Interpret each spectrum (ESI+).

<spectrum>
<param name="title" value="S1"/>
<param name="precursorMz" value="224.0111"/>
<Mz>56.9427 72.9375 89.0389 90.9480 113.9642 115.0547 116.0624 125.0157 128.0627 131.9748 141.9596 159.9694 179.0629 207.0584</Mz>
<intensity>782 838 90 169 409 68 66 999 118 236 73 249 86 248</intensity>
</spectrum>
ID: Formula: undetermined. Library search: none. The spectrum may be mixed. RT 27.9 min. Collision energy 53.

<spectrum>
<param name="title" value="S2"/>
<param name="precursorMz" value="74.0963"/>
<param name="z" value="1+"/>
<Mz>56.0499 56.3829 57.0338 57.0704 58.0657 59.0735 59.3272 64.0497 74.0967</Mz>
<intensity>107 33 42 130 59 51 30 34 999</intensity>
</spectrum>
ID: [M+H]+ of C4H11N; best candidate, uncertain: N-Butylamine, CCCCN. RT 27.9 min. Collision energy 53.

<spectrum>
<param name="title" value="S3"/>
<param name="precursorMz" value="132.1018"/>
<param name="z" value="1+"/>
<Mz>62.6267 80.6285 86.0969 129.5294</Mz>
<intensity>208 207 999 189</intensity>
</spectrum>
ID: Likely formula C6H13NO2 ([M+H]+, ion C6H14NO2+). Class: Carboxylic acids and derivatives. This scan alone may not settle the call. RT 27.9 min. Collision energy 53.
Possible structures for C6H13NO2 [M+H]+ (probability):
Isoleucine, CCC(C)C(N)C(=O)O, p=0.20
Norleucine, CCCCC(N)C(=O)O, p=0.06
not listed, p=0.74
Peaks:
86.0969 C5H12N+

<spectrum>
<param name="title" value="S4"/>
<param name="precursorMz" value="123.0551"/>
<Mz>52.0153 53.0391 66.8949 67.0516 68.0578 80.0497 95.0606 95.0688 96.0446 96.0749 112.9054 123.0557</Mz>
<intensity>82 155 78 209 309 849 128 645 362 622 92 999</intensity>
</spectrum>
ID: Best structure, with high confidence: Nicotinamide, NC(=O)c1cccnc1 (C6H6N2O, [M+H]+). The spectrum may be mixed. RT 27.9 min. Collision energy 53.

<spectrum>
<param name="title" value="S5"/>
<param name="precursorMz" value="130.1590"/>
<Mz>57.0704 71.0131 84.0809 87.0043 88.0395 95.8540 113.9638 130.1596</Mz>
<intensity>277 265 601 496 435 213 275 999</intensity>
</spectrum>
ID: Best ion formula, uncertain: C8H20N+. This scan alone may not settle the call. Some main peaks are unassigned, so the spectrum may be mixed. The spectrum may be mixed. RT 27.9 min. Collision energy 53.

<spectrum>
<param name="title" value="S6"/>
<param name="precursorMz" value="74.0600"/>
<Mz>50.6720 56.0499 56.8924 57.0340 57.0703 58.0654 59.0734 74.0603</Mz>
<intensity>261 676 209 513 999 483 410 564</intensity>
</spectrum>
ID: Composition C3H8NO+; not identified further. This scan alone may not settle the call. The spectrum may be mixed. RT 27.9 min. Collision energy 53.

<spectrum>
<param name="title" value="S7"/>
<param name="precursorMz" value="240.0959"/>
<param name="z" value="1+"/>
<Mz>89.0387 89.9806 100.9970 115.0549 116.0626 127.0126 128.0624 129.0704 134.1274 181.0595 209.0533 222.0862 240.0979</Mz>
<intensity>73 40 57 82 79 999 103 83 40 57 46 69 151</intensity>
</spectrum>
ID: Composition C13H17ClNO+; not identified further. The selected precursor is its M+2 isotope peak. RT 27.9 min. Collision energy 53.

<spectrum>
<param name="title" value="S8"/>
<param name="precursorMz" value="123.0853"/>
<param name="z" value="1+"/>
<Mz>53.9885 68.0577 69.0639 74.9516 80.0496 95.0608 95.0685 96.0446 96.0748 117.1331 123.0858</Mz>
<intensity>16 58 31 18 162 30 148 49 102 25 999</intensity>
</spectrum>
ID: Precursor loses HCN to 96.0748. Formula: undetermined. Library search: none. RT 28.0 min. Collision energy 53.

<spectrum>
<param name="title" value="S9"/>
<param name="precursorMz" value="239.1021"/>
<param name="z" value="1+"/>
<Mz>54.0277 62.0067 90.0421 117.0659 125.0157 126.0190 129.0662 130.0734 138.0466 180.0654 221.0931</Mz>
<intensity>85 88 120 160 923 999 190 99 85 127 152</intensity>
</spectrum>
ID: Composition C13H17ClNO+; not identified further. The selected precursor is its M+1 isotope peak. RT 28.0 min. Collision energy 53.

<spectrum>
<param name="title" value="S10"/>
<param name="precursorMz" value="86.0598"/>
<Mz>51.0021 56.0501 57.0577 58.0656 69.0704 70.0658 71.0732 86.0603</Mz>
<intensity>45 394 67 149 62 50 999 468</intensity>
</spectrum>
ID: Likely formula C4H7NO ([M+H]+, ion C4H8NO+). The spectrum may be mixed. RT 28.0 min. Collision energy 53.

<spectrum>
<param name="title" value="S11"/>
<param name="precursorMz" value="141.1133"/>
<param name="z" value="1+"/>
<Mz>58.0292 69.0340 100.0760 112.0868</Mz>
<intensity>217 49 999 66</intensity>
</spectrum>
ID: Best ion formula, uncertain: C6H13N4+. Some main peaks are unassigned, so the spectrum may be mixed. RT 28.0 min. Collision energy 53.

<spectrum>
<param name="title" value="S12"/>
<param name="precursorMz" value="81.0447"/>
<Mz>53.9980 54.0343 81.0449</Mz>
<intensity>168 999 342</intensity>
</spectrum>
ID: Likely formula C4H4N2 ([M+H]+, ion C4H5N2+). RT 28.0 min. Collision energy 53.
Possible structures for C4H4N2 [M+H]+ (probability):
Pyrimidine, c1cncnc1, p=0.29
Pyridazine, c1ccnnc1, p=0.07
Pyrazine, c1cnccn1, p=0.07
not listed, p=0.57
Peaks:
81.0449 precursor
54.0343 C3H4N+

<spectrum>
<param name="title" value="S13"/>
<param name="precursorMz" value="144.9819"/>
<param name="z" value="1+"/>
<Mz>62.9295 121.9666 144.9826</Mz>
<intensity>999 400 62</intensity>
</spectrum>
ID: Likely inorganic or metal-containing ion. RT 28.0 min. Collision energy 53.

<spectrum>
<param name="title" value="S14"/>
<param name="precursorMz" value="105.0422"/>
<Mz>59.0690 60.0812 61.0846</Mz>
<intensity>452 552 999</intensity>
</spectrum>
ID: Best ion formula, uncertain: C4H6N2Na+. Another ion of the same compound would help confirm this. RT 28.0 min. Collision energy 53.

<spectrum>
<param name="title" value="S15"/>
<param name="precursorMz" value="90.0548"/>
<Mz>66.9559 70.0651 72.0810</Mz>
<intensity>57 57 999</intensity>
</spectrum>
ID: Composition C3H8NO2+; not identified further. Some main peaks are unassigned, so the spectrum may be mixed. RT 28.0 min. Collision energy 53.

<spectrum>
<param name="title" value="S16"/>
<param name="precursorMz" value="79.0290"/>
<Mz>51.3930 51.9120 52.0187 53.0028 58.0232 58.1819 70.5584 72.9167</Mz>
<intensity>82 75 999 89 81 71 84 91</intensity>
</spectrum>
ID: Likely formula C4H2N2 ([M+H]+, ion C4H3N2+). RT 28.0 min. Collision energy 53.
Possible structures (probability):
fumaronitrile, N#CC=CC#N as [M+H]+, p=0.17
1H-pyrimidin-6-one, O=c1ccnc[nH]1 as [M+H-H2O]+, p=0.04
not listed, p=0.79
Peaks:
52.0187 C3H2N+

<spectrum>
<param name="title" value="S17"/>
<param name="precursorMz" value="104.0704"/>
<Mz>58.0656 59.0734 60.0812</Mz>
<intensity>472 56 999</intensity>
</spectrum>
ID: Likely formula C4H9NO2 ([M+H]+, ion C4H10NO2+). The spectrum may be mixed. RT 28.0 min. Collision energy 53.
Peaks:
60.0812 C3H10N+
58.0656 C3H8N+

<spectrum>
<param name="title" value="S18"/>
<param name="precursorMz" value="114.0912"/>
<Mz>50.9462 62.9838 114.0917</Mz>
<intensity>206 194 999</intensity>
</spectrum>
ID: Best ion formula, uncertain: C6H12NO+. This scan alone may not settle the call. RT 28.0 min. Collision energy 53.

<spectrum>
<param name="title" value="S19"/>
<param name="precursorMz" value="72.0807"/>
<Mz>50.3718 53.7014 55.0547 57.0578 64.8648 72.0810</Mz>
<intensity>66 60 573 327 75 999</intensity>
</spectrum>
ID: Likely formula C4H9N ([M+H]+, ion C4H10N+). This scan alone may not settle the call. RT 28.0 min. Collision energy 53.
Possible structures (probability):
Pyrrolidine, C1CCNC1 as [M+H]+, p=0.38
1-amino-2-methylpropan-2-ol, CC(C)(O)CN as [M+H-H2O]+, p=0.05
not listed, p=0.57
Peaks:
72.0810 precursor
55.0547 C4H7+

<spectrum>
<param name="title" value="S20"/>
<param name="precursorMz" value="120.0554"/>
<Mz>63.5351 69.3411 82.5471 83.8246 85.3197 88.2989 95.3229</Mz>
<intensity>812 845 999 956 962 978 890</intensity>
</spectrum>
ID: Best ion formula, uncertain: C6H6N3+. This scan alone may not settle the call. Some main peaks are unassigned, so the spectrum may be mixed. RT 28.0 min. Collision energy 53.

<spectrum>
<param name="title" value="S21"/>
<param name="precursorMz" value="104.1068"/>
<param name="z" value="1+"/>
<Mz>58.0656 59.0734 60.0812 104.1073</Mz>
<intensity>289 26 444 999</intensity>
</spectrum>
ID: [M]+ of C5H14NO; a weak lead is Choline, C[N+](C)(C)CCO or something close to it. Class: Organonitrogen compounds. RT 28.1 min. Collision energy 53.
Possible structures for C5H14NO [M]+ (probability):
Choline, C[N+](C)(C)CCO, p=0.46
not listed, p=0.54
Peaks:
104.1073 precursor
60.0812 C3H10N+
58.0656 C3H8N+

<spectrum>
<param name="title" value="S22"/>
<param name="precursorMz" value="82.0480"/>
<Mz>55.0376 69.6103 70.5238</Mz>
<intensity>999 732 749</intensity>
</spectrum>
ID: Composition C4H5N2+; not identified further. The selected precursor is its M+1 isotope peak. RT 28.1 min. Collision energy 53.

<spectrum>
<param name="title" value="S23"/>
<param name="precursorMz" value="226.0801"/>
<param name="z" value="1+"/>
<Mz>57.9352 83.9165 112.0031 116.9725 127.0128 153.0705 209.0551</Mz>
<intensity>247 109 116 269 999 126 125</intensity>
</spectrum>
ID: Composition C12H15ClNO+; not identified further. The selected precursor is its M+2 isotope peak. RT 28.1 min. Collision energy 53.

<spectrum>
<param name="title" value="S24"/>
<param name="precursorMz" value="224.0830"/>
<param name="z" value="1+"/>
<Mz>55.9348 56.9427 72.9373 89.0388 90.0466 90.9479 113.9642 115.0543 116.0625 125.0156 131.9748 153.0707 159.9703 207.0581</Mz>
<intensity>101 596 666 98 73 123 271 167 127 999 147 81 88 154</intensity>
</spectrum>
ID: Composition C12H15ClNO+; not identified further. Some main peaks are unassigned, so the spectrum may be mixed. RT 28.1 min. Collision energy 53.

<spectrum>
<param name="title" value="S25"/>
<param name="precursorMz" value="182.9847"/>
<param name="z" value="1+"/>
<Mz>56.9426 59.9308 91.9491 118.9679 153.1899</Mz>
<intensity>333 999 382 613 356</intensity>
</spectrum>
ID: Likely inorganic or metal-containing ion. RT 28.1 min. Collision energy 53.

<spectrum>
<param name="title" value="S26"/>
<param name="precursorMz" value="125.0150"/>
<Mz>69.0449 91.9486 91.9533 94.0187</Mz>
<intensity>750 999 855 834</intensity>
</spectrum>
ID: Composition C7H6Cl+; not identified further. Possibly formed in the source. Some main peaks are unassigned, so the spectrum may be mixed. RT 28.1 min. Collision energy 53.

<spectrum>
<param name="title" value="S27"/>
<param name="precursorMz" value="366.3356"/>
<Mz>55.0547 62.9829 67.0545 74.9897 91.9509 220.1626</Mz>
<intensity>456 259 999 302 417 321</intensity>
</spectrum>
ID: Best ion formula, uncertain: C23H44NO2+. RT 28.1 min. Collision energy 53.
Peaks:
67.0545 C5H7+
55.0547 C4H7+

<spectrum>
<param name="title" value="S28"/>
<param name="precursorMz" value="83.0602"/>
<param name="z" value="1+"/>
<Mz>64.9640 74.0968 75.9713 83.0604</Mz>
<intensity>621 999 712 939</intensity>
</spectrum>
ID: Best ion formula, uncertain: C4H7N2+. Some main peaks are unassigned, so the spectrum may be mixed. RT 28.2 min. Collision energy 53.

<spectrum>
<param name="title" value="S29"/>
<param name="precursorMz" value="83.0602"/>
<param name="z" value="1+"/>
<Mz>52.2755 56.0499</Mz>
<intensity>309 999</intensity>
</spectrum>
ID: Likely formula C4H6N2 ([M+H]+, ion C4H7N2+). This scan alone may not settle the call. RT 28.2 min. Collision energy 53.
Possible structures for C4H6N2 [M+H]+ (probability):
Fomepizole, Cc1cn[nH]c1, p=0.34
4-methylimidazole, Cc1cnc[nH]1, p=0.06
not listed, p=0.60
Peaks:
56.0499 C3H6N+

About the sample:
Species: Rattus norvegicus
Acquired on: Thermo Q Exactive Orbitrap
Preparation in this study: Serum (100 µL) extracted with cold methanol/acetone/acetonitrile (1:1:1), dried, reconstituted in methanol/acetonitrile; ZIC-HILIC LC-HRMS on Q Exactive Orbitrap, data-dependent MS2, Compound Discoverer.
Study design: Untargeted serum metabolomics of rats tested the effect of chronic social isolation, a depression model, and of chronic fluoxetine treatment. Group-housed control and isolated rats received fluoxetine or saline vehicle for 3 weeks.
Health: control (group housed)
Material: serum
Treatment: fluoxetine
Time: 3 weeks treatment
Dose: 15 mg/kg/day
Dataset: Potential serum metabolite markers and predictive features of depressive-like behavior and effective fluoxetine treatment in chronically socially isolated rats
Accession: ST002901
